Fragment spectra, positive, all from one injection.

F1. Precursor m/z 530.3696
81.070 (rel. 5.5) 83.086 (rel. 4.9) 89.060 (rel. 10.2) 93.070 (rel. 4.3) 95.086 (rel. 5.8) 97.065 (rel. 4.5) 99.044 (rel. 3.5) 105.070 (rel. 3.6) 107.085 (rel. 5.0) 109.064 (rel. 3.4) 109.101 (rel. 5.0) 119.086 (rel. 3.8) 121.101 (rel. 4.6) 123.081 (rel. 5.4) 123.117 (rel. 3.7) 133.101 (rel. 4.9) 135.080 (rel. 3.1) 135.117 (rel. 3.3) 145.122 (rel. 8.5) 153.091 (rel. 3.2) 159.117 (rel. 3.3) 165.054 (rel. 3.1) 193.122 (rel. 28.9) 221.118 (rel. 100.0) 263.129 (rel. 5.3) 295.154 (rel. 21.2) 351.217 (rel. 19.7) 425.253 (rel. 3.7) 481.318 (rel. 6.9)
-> Low-mass fragments fit 145.122 C8H17O2+, 109.101 C8H13+, 107.085 C8H11+, 95.086 C7H11+, 89.060 C4H9O2+, 81.070 C6H9+. Formula: undetermined. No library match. tR 11.0 min.

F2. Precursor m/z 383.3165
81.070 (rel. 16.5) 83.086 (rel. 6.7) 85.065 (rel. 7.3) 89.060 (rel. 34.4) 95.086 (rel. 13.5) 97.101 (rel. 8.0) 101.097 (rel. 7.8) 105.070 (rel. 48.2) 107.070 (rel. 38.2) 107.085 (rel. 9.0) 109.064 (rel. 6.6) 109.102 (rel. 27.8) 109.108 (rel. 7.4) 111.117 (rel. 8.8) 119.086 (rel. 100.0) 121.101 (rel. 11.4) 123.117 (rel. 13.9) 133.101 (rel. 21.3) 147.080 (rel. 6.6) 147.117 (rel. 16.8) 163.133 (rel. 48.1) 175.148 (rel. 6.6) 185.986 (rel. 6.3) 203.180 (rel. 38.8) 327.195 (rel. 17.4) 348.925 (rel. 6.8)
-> Formula candidates: C23H43O4+ 0.77. Assuming C23H43O4+: peaks explained: 203.180 C15H23+, 175.148 C13H19+, 163.133 C8H19O3+, 147.117 C11H15+, 147.080 C10H11O+, 133.101 C10H13+, 123.117 C9H15+, 119.086 C9H11+, 111.117 C8H15+, 109.102 C8H13+, 109.064 C7H9O+, 107.085 C8H11+, 107.070 C4H11O3+, 105.070 C8H9+, 101.097 C6H13O+, 97.101 C7H13+, 95.086 C7H11+, 85.065 C5H9O+, 83.086 C6H11+, 81.070 C6H9+. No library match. tR 11.3 min.

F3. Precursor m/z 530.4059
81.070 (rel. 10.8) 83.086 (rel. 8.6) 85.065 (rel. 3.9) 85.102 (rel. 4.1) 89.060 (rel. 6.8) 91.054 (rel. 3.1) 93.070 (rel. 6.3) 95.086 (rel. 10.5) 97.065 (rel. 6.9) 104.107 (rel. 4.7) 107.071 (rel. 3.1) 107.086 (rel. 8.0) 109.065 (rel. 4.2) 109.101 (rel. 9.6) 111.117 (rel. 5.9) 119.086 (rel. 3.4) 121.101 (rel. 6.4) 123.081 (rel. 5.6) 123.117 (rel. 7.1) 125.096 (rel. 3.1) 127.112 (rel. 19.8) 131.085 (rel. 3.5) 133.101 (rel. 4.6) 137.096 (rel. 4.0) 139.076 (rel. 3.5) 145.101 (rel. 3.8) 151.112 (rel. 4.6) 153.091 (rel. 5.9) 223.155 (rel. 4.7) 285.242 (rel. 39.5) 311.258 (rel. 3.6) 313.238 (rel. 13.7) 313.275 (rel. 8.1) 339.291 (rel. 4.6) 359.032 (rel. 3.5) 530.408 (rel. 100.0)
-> Ion formula probably C29H56NO7+. tR 11.7 min.
Fragment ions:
  530.408 C29H56NO7+ precursor
  313.238 C18H33O4+
  311.258 C19H35O3+
  285.242 C17H33O3+
  223.155 C10H23O5+
  153.091 C9H13O2+
  151.112 C10H15O+
  145.101 C11H13+
  139.076 C8H11O2+
  137.096 C9H13O+
  133.101 C10H13+
  131.085 C10H11+
  127.112 C8H15O+
  125.096 C8H13O+
  123.117 C9H15+
  119.086 C9H11+
  111.117 C8H15+
  109.101 C8H13+
  109.065 C7H9O+
  107.086 C8H11+
  107.071 C4H11O3+
  104.107 C5H14NO+
  97.065 C6H9O+
  95.086 C7H11+
  93.070 C7H9+
  91.054 C7H7+
  85.102 C6H13+
  85.065 C5H9O+
  83.086 C6H11+
  81.070 C6H9+

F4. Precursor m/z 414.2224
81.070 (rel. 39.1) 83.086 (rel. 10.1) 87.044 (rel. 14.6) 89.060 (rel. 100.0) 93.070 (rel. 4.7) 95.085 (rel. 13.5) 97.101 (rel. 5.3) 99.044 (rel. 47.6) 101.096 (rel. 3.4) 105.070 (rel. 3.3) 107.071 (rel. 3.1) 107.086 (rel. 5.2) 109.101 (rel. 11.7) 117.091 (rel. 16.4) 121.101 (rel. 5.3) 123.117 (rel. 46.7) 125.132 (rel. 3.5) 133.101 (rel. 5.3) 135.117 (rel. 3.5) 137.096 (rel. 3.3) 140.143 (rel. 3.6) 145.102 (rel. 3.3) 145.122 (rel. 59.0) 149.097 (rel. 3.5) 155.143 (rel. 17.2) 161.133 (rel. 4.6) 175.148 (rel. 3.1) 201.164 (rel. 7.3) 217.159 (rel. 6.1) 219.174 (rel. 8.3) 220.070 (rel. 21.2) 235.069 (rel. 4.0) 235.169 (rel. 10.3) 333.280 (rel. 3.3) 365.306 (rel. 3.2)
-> Low-mass fragments fit 155.143 C10H19O+, 145.122 C8H17O2+, 133.101 C10H13+, 123.117 C9H15+, 117.091 C6H13O2+, 109.101 C8H13+, 107.086 C8H11+, 99.044 C5H7O2+, 97.101 C7H13+, 95.085 C7H11+, 89.060 C4H9O2+, 87.044 C4H7O2+, 83.086 C6H11+, 81.070 C6H9+. Formula: undetermined. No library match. tR 11.3 min.

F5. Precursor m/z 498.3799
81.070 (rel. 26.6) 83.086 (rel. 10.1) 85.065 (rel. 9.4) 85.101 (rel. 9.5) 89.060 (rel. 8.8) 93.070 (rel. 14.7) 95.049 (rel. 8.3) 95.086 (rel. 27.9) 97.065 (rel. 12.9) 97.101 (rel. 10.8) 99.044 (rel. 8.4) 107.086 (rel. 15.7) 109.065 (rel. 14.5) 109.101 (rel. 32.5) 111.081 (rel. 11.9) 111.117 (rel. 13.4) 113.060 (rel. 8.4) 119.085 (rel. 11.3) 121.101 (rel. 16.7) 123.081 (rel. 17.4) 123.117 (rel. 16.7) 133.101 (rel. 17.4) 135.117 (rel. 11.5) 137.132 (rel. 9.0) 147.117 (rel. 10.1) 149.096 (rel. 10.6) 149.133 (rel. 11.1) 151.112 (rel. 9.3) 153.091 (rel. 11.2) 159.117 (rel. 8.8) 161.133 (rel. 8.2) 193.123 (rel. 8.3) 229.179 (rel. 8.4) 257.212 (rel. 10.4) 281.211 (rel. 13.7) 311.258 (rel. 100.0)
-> Ion formula probably C28H52NO6+. tR 11.4 min.
Fragment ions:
  311.258 C19H35O3+
  281.211 C17H29O3+
  257.212 C15H29O3+
  229.179 C13H25O3+
  193.123 C12H17O2+
  161.133 C12H17+
  159.117 C12H15+
  153.091 C9H13O2+
  151.112 C10H15O+
  149.133 C11H17+
  149.096 C10H13O+
  147.117 C11H15+
  137.132 C10H17+
  135.117 C10H15+
  133.101 C10H13+
  123.117 C9H15+
  119.085 C9H11+
  113.060 C6H9O2+
  111.117 C8H15+
  111.081 C7H11O+
  109.101 C8H13+
  109.065 C7H9O+
  107.086 C8H11+
  99.044 C5H7O2+
  97.101 C7H13+
  97.065 C6H9O+
  95.086 C7H11+
  95.049 C6H7O+
  93.070 C7H9+
  85.101 C6H13+
  85.065 C5H9O+
  83.086 C6H11+
  81.070 C6H9+

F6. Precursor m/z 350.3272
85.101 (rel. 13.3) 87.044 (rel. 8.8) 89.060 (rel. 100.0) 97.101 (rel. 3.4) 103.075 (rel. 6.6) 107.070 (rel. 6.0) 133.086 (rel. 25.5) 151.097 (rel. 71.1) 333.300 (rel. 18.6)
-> Tentatively 2-[2-(2-tridecoxyethoxy)ethoxy]ethanol, CCCCCCCCCCCCCOCCOCCOCCO or a related isomer (C19H40O4, [M+NH4]+). tR 11.7 min.
Fragment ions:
  333.300 C19H41O4+ loss of NH3
  151.097 C6H15O4+
  107.070 C4H11O3+
  103.075 C5H11O2+
  87.044 C4H7O2+
  85.101 C6H13+
Chance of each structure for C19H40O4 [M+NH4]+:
  56% 2-[2-(2-tridecoxyethoxy)ethoxy]ethanol, CCCCCCCCCCCCCOCCOCCOCCO
  44% something else

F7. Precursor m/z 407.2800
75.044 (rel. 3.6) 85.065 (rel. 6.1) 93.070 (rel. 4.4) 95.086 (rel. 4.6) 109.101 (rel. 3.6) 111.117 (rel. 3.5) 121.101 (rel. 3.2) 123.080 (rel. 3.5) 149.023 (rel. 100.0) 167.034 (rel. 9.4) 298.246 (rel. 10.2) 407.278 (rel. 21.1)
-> C24H39O5+; most likely C24H38O5 as [M+H]+. No structure assigned. tR 11.1 min.
Fragment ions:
  407.278 C24H39O5+ precursor
  167.034 C8H7O4+
  149.023 C8H5O3+
  95.086 C7H11+
  93.070 C7H9+
  85.065 C5H9O+

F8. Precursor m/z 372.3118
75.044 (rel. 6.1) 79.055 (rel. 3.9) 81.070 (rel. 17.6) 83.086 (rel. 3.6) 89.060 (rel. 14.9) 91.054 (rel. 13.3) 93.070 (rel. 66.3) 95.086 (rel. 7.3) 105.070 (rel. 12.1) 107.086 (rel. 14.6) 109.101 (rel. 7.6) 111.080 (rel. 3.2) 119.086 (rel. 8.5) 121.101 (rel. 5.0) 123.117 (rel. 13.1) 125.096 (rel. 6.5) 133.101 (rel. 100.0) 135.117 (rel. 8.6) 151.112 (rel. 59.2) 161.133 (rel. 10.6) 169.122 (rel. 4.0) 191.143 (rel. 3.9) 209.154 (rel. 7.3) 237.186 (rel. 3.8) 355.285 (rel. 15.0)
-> C21H42NO4+; most likely C21H38O4 as [M+NH4]+. No structure assigned. tR 11.1 min.
Fragment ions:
  355.285 C21H39O4+ loss of NH3
  169.122 C10H17O2+
  161.133 C12H17+
  151.112 C10H15O+
  135.117 C10H15+
  133.101 C10H13+
  125.096 C8H13O+
  123.117 C9H15+
  119.086 C9H11+
  109.101 C8H13+
  107.086 C8H11+
  105.070 C8H9+
  95.086 C7H11+
  93.070 C7H9+
  91.054 C7H7+
  81.070 C6H9+
  75.044 C3H7O2+

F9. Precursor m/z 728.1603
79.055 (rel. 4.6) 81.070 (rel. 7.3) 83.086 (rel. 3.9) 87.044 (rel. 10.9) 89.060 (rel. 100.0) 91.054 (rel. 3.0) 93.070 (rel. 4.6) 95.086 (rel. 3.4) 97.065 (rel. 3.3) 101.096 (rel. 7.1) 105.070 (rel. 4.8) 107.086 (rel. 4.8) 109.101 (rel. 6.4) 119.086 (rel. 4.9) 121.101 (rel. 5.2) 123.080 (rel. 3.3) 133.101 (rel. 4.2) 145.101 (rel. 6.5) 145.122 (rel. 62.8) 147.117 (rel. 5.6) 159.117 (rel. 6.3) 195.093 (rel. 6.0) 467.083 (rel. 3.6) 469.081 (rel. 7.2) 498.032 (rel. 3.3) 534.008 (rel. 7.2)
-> Low-mass fragments fit 159.117 C12H15+, 147.117 C11H15+, 145.122 C8H17O2+, 145.101 C11H13+, 109.101 C8H13+, 101.096 C6H13O+, 89.060 C4H9O2+, 87.044 C4H7O2+, 81.070 C6H9+. Formula: undetermined. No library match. tR 11.6 min.

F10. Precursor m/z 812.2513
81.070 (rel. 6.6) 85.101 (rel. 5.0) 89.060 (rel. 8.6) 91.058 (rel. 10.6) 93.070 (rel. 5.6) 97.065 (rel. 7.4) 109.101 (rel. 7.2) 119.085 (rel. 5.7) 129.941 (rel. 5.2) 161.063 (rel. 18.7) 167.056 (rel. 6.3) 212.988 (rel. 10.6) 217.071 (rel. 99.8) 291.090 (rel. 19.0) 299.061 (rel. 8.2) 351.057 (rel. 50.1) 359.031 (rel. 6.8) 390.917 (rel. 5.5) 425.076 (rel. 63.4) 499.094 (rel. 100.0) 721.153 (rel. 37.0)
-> Low-mass fragments fit 119.085 C9H11+, 109.101 C8H13+, 97.065 C6H9O+, 93.070 C7H9+, 89.060 C4H9O2+, 81.070 C6H9+. Formula: undetermined. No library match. tR 11.3 min.

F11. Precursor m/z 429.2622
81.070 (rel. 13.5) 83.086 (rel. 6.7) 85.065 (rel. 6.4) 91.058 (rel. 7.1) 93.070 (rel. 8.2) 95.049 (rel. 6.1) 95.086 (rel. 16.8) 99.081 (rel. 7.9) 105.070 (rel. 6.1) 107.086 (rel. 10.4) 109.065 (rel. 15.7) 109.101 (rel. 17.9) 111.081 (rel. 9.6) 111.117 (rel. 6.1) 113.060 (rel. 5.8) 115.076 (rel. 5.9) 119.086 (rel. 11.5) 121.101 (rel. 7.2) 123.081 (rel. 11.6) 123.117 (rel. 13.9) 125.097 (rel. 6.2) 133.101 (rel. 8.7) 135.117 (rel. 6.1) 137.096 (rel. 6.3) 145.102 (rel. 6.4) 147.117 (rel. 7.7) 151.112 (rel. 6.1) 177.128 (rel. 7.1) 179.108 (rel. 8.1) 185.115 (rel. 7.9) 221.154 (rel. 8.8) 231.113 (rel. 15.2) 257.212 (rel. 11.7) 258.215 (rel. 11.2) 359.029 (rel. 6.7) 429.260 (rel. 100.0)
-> Ion formula probably C24H38NaO5+. tR 11.0 min.
Fragment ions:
  429.260 C24H38NaO5+ precursor
  257.212 C15H29O3+
  221.154 C14H21O2+
  185.115 C8H18NaO3+
  177.128 C12H17O+
  151.112 C10H15O+
  147.117 C11H15+
  145.102 C11H13+
  137.096 C9H13O+
  135.117 C10H15+
  133.101 C10H13+
  125.097 C8H13O+
  123.117 C9H15+
  119.086 C9H11+
  115.076 C6H11O2+
  113.060 C6H9O2+
  111.117 C8H15+
  111.081 C7H11O+
  109.101 C8H13+
  109.065 C7H9O+
  107.086 C8H11+
  105.070 C8H9+
  99.081 C6H11O+
  95.086 C7H11+
  95.049 C6H7O+
  93.070 C7H9+
  85.065 C5H9O+
  83.086 C6H11+
  81.070 C6H9+

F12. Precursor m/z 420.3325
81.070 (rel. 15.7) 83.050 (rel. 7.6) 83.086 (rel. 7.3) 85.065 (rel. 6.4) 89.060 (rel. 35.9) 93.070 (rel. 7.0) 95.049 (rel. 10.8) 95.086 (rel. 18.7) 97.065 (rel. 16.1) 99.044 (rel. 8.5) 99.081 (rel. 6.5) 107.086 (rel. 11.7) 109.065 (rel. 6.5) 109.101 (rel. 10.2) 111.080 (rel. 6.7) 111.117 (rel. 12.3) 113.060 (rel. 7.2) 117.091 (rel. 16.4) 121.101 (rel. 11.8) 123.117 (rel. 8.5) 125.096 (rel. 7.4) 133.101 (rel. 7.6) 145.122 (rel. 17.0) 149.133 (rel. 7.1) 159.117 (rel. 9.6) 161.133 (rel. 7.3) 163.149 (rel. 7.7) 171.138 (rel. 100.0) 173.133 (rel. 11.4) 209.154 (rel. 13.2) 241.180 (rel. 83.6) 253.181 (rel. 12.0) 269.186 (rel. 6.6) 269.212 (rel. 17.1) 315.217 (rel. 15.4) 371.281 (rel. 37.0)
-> [M+NH4]+ of C22H42O6; probably Triethylene glycol bis(2-ethylhexanoate), CCCCC(CC)C(=O)OCCOCCOCCOC(=O)C(CC)CCCC or a near isomer. This scan alone may not settle the call. tR 11.2 min.
Fragment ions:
  209.154 C13H21O2+
  173.133 C13H17+
  171.138 C10H19O2+
  163.149 C12H19+
  161.133 C12H17+
  159.117 C12H15+
  149.133 C11H17+
  145.122 C8H17O2+
  133.101 C10H13+
  125.096 C8H13O+
  123.117 C9H15+
  117.091 C6H13O2+
  113.060 C6H9O2+
  111.117 C8H15+
  111.080 C7H11O+
  109.101 C8H13+
  109.065 C7H9O+
  107.086 C8H11+
  99.081 C6H11O+
  99.044 C5H7O2+
  97.065 C6H9O+
  95.086 C7H11+
  95.049 C6H7O+
  93.070 C7H9+
  85.065 C5H9O+
  83.086 C6H11+
  83.050 C5H7O+
  81.070 C6H9+
Chance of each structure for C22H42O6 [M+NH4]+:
  27% Triethylene glycol bis(2-ethylhexanoate), CCCCC(CC)C(=O)OCCOCCOCCOC(=O)C(CC)CCCC
  3% 2-[2-(2-octanoyloxyethoxy)ethoxy]ethyl octanoate, CCCCCCCC(=O)OCCOCCOCCOC(=O)CCCCCCC
  70% something else

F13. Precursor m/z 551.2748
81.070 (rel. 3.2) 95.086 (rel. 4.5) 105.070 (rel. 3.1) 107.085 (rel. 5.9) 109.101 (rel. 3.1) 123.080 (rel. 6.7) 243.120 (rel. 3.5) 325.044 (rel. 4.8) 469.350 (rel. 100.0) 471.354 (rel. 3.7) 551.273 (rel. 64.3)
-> Low-mass fragments fit 107.085 C8H11+. Formula: undetermined. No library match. tR 11.2 min.

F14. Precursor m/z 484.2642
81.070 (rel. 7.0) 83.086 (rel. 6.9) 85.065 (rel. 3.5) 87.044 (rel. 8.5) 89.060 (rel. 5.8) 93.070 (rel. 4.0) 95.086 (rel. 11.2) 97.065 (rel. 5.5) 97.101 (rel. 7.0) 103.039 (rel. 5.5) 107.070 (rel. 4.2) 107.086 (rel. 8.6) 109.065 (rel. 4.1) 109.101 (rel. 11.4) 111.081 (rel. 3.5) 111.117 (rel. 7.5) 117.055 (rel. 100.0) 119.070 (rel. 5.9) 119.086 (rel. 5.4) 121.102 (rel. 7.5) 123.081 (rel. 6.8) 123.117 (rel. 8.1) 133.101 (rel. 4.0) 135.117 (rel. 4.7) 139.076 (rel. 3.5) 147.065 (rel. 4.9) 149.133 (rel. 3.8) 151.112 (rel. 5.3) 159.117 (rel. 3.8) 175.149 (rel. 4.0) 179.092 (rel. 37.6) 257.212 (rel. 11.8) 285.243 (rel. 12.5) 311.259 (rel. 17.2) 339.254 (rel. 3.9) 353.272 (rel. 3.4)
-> Low-mass fragments fit 151.112 C10H15O+, 123.117 C9H15+, 119.086 C9H11+, 119.070 C5H11O3+, 117.055 C5H9O3+, 111.117 C8H15+, 109.101 C8H13+, 107.086 C8H11+, 103.039 C4H7O3+, 97.101 C7H13+, 97.065 C6H9O+, 95.086 C7H11+, 89.060 C4H9O2+, 87.044 C4H7O2+, 83.086 C6H11+, 81.070 C6H9+. Formula: undetermined. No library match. tR 11.4 min.

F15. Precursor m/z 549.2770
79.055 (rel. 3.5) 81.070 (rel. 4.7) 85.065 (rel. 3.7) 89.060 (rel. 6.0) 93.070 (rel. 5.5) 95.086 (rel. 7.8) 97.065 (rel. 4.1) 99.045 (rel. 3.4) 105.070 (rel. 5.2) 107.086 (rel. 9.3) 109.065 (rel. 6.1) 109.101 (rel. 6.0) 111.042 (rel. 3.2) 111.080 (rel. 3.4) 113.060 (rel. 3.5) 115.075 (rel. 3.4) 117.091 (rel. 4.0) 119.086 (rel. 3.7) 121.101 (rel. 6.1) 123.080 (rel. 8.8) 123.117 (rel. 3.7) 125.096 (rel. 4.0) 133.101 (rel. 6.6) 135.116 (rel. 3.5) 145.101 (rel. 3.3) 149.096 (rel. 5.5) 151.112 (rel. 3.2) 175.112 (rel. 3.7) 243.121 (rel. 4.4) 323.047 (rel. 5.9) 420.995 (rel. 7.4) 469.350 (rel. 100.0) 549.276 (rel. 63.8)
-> Low-mass fragments fit 149.096 C10H13O+, 133.101 C10H13+, 109.101 C8H13+, 109.065 C7H9O+, 107.086 C8H11+, 105.070 C8H9+, 95.086 C7H11+, 93.070 C7H9+, 89.060 C4H9O2+. Formula: undetermined. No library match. tR 11.3 min.

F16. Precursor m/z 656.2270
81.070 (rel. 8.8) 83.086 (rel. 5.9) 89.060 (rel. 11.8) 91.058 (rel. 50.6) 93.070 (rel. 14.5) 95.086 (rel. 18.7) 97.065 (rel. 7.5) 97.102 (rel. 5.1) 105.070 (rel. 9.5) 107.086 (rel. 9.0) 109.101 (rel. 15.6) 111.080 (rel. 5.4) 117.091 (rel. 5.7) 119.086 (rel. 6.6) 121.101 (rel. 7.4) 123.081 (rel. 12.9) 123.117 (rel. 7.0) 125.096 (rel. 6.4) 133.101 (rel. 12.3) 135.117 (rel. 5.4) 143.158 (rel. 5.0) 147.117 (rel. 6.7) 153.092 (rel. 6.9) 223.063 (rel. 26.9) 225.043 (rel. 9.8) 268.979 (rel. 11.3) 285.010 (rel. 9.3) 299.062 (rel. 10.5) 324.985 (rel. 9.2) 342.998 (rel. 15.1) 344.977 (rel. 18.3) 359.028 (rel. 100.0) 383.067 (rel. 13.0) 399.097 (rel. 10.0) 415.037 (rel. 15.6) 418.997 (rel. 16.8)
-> Low-mass fragments fit 147.117 C11H15+, 135.117 C10H15+, 133.101 C10H13+, 125.096 C8H13O+, 123.117 C9H15+, 119.086 C9H11+, 117.091 C6H13O2+, 111.080 C7H11O+, 109.101 C8H13+, 107.086 C8H11+, 105.070 C8H9+, 97.102 C7H13+, 97.065 C6H9O+, 95.086 C7H11+, 93.070 C7H9+, 89.060 C4H9O2+, 83.086 C6H11+, 81.070 C6H9+. Formula: undetermined. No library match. tR 11.6 min.

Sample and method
Source given for the study: environmental samples
Acquired on: Q Exactive
Preparation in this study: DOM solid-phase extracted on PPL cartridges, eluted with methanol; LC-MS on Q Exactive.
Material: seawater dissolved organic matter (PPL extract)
Extract: PPL solid-phase extraction, methanol
Setting: water depth 2 m
Data set: DOM - Patagonia Fjord
Tags: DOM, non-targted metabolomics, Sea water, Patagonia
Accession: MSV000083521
